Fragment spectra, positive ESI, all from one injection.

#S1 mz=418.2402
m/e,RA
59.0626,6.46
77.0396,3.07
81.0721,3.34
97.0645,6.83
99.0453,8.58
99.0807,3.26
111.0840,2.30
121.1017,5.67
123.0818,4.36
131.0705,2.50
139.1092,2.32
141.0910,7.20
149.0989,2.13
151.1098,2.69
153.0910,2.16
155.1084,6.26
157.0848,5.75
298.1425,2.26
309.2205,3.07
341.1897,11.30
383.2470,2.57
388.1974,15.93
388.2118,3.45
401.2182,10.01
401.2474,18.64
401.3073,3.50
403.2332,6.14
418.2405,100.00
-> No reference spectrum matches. No formula scored well. Low-mass fragments fit 131.0705 C6H11O3+, 121.1017 C9H13+, 99.0807 C6H11O+. Retention time: 48 s.

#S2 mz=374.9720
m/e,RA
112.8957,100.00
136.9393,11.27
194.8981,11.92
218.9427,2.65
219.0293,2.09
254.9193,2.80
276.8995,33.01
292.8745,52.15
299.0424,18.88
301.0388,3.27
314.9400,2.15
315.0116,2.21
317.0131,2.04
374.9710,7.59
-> Reads as inorganic or metal-containing ion. (p = 0.65). Retention time: 23 s.

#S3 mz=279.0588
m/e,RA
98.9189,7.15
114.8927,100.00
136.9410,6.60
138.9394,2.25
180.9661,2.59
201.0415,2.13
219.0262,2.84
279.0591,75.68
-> Reads as inorganic or metal-containing ion. (p = 0.65). Retention time: 22 s.

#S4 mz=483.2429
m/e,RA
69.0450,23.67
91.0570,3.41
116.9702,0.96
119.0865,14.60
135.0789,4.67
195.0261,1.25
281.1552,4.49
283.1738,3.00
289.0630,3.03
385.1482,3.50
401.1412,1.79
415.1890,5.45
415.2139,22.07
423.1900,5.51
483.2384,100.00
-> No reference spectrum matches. No formula scored well. Low-mass fragments fit 119.0865 C9H11+, 69.0450 C3H5N2+. Retention time: 40 s.

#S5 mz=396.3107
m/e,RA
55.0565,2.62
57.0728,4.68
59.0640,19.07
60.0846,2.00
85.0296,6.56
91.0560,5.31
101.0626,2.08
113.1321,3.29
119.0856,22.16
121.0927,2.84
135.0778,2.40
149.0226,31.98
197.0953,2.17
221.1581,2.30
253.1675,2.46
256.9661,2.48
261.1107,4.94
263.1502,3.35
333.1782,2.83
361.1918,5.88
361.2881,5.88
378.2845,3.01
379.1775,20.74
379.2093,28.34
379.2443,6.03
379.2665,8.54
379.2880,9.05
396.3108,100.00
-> Ion formula probably C23H42NO4+. Retention time: 54 s.

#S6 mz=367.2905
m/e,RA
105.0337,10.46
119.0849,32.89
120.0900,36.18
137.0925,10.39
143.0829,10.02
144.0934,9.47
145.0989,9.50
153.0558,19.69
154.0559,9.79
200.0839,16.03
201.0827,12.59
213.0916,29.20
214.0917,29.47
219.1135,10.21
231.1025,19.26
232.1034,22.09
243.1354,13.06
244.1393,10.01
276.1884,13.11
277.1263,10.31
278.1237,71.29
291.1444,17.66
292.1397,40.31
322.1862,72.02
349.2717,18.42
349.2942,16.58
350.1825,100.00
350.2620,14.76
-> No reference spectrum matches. No formula scored well. Low-mass fragments fit 119.0849 C9H11+. Retention time: 58 s.

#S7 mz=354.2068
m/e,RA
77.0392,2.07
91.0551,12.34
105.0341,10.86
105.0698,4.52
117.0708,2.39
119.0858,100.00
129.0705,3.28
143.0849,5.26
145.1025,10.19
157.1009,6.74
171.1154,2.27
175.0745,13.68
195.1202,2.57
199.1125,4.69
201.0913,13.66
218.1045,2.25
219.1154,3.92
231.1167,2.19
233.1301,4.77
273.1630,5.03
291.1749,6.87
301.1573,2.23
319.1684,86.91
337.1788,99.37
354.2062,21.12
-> Ion C22H28NO3+, likely [M+NH4]+ of C22H24O3; structure open. (p = 0.85). Retention time: 53 s.
Fragment ions: 354.2062 C22H28NO3+ precursor; 337.1788 C22H25O3+ (loss of NH3); 319.1684 C22H23O2+ (loss of H2O + NH3); 291.1749 C21H23O+ (loss of CH5NO2); 273.1630 C21H21+ (loss of CH7NO3); 201.0913 C13H13O2+ (loss of C9H15NO); 199.1125 C14H15O+ (loss of C8H13NO2); 175.0745 C11H11O2+ (loss of C11H17NO); 157.1009 C12H13+ (loss of C10H15NO3); 143.0849 C11H11+; 119.0858 C9H11+; 105.0698 C8H9+; 105.0341 C7H5O+; 91.0551 C7H7+

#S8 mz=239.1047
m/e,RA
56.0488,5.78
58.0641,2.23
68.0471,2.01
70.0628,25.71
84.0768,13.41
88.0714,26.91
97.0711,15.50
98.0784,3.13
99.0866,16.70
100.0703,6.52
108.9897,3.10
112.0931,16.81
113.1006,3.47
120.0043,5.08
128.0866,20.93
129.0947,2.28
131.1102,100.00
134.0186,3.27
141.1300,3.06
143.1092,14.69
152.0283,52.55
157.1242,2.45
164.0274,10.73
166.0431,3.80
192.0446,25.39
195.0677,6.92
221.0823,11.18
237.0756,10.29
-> Ion formula probably C8H19N2O4S+. This scan alone may not settle the call. Retention time: 19 s.

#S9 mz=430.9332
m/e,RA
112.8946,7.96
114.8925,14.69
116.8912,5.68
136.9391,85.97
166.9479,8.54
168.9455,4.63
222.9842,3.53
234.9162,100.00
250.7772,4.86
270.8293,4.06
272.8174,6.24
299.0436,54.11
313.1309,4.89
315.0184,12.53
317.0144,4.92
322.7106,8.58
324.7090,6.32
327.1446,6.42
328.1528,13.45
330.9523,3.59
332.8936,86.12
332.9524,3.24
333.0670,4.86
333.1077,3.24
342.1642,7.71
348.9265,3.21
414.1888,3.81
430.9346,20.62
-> Reads as inorganic or metal-containing ion. (p = 0.65). Retention time: 23 s.

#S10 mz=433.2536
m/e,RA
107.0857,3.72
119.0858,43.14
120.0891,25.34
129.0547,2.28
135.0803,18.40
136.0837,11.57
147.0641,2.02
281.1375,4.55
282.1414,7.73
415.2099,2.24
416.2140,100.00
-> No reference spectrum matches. Candidate ion formulas, none certain: C20H37N2O8+, score 0.20. Low-mass fragments fit 119.0858 C9H11+. Retention time: 43 s.

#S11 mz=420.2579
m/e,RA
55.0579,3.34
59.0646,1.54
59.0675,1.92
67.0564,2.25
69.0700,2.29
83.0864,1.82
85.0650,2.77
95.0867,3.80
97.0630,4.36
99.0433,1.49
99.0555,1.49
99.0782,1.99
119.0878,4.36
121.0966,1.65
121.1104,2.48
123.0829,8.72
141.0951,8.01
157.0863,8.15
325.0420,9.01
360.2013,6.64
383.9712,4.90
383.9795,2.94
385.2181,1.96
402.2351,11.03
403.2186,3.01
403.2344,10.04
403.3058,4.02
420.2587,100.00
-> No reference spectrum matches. No formula scored well. Low-mass fragments fit 157.0863 C8H13O3+, 121.0966 C4H13N2O2+, 99.0555 C4H7N2O+, 85.0650 C5H9O+, 83.0864 C6H11+, 69.0700 C5H9+. Retention time: 48 s.

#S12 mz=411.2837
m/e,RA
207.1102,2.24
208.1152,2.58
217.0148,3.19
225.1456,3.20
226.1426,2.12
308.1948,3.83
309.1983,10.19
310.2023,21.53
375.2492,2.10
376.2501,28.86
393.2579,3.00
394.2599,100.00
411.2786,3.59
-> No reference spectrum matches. Candidate ion formulas, none certain: C22H39N2O5+, score 0.84. Assuming C22H39N2O5+: peaks explained: 394.2599 C22H36NO5+, 376.2501 C22H34NO4+, 310.2023 C17H28NO4+. Mass differences fit NH3 to 394.2599. Retention time: 48 s.

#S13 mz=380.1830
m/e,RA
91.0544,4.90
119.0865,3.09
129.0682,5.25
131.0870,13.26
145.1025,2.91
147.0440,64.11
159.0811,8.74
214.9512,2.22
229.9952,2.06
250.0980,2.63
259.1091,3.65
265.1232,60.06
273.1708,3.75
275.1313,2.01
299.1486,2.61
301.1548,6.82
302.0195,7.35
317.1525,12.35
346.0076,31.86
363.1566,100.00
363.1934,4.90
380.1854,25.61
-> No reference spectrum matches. Candidate ion formulas, none certain: C21H27NNaO4+, score 0.09. Mass differences fit NH3 to 363.1566. Retention time: 45 s.

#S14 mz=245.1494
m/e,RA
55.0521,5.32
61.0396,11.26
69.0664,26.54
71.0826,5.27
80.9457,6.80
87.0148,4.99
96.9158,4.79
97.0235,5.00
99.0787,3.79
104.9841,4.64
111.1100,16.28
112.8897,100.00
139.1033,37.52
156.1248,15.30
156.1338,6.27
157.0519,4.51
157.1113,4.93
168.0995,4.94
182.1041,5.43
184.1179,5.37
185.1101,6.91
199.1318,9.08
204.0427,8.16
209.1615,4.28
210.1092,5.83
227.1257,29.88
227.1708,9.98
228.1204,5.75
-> Ion formula probably C11H21N2O4+. This spectrum alone may not be enough to confirm it. Retention time: 24 s.

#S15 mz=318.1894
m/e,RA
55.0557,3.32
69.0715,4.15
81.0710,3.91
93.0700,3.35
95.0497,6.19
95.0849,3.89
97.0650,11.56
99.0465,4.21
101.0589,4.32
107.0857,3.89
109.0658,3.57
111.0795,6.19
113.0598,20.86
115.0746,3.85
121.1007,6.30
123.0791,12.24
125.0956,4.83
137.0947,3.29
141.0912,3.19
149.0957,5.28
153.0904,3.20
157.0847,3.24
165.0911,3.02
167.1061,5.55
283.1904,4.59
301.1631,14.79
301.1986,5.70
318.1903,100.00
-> Ion formula probably C15H28NO6+. (p = 0.54). Retention time: 32 s.
Fragment ions: 318.1903 C15H28NO6+ precursor; 301.1631 C15H25O6+ (loss of NH3); 167.1061 C10H15O2+ (loss of C5H13NO4); 165.0911 C10H13O2+ (loss of C5H15NO4); 153.0904 C9H13O2+ (loss of C6H15NO4); 149.0957 C10H13O+ (loss of C5H15NO5); 141.0912 C8H13O2+ (loss of C7H15NO4); 125.0956 C8H13O+ (loss of C7H15NO5); 121.1007 C9H13+ (loss of C6H15NO6); 115.0746 C6H11O2+; 113.0598 C6H9O2+; 111.0795 C7H11O+; 109.0658 C7H9O+; 107.0857 C8H11+; 101.0589 C5H9O2+; 97.0650 C6H9O+; 95.0849 C7H11+; 95.0497 C6H7O+; 93.0700 C7H9+

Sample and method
Organism or sample type: Mus musculus
Genotype: db/db diabetic
Material: Plasma
Method: positive ion mode
Health: diabetic
Project: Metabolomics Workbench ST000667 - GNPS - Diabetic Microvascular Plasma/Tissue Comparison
